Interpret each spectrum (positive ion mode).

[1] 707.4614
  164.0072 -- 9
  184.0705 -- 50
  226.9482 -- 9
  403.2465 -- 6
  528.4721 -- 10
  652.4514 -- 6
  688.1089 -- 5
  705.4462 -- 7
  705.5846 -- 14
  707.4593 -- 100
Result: Ion formula probably C35H68N2O10P+. Elutes at 9.7 min.

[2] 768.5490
  86.0997 -- 5
  95.0869 -- 6
  105.0702 -- 4
  120.9621 -- 5
  146.9796 -- 14
  184.0705 -- 100
  185.0723 -- 9
  203.1781 -- 8 = C15H23+
  226.9488 -- 20
  267.2662 -- 4
  330.2745 -- 8
  338.2751 -- 7
  341.3026 -- 20
  342.3062 -- 5
  361.2666 -- 5
  362.9248 -- 6
  563.5306 -- 7
  577.5199 -- 4 = C37H69O4+ loss of C6H10NO4P
  623.4965 -- 9
  624.5019 -- 43 = C40H66NO4+ loss of C3H13O4P
  625.5024 -- 13
  626.5059 -- 4
  627.5267 -- 72
  628.4661 -- 5 = C35H67NO6P+ loss of C8H12O2
  628.5278 -- 37 = C40H70NO4+ loss of C3H9O4P
  629.5325 -- 7
  707.4865 -- 6
  709.5045 -- 15 = C40H72NO7P+•
  710.5093 -- 7
  723.4778 -- 4
  756.5482 -- 4
  765.5213 -- 4
  765.8356 -- 8
  766.1774 -- 5
  766.5120 -- 5
  766.5739 -- 9
Result: Ion formula probably C43H79NO8P+. Class: Glycerophospholipids. Elutes at 9.8 min.

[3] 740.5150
  120.9675 -- 7 = C2H2O4P+
  123.1151 -- 5
  158.9609 -- 7
  164.0050 -- 10
  175.1459 -- 4
  184.0720 -- 11 = C9H12O4+•
  226.9501 -- 11
  263.2364 -- 13 = C18H31O+
  306.2723 -- 8
  558.4728 -- 16
  559.4841 -- 7
  577.5071 -- 4
  599.4973 -- 100
  600.4988 -- 39
  601.5065 -- 13
  603.5284 -- 21
  604.5375 -- 5
  682.4744 -- 22
  683.4786 -- 8
  736.8112 -- 9
  737.1487 -- 8
  737.4913 -- 17
  738.5037 -- 9
Result: Ion formula probably C41H75NO8P+. Class: Glycerophospholipids. Elutes at 10.1 min.

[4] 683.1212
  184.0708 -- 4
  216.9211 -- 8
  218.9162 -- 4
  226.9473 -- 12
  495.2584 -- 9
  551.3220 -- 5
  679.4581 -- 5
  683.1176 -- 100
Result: Likely inorganic or metal-containing ion. This scan alone may not settle the call. Elutes at 10.1 min.

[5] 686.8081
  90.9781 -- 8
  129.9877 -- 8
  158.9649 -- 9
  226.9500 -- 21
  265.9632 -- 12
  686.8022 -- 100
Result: Likely inorganic or metal-containing ion. Elutes at 11.5 min.

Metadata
Organism: Mus musculus
Acquired on: impact
Preparation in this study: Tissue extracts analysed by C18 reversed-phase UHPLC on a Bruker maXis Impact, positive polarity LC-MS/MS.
Treatment: GBS colonization
Method: C18 RP-UHPLC positive maXis Impact
Material: vagina
MassIVE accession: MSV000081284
